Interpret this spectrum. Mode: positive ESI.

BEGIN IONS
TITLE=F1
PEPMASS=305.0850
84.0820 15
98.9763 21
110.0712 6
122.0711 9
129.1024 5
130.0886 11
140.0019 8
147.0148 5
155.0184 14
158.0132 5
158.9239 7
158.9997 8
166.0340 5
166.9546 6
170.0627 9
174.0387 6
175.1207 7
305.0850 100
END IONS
By mass alone: 84.0820 C5H10N+. Eluted at 17 s.

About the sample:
Organism: Mus musculus
Acquired on: maXis
Preparation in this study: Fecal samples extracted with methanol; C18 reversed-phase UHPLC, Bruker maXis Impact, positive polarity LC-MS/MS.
Extract: methanol
Material: feces
Method: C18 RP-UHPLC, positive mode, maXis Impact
Project: SEED Mouse Fecal
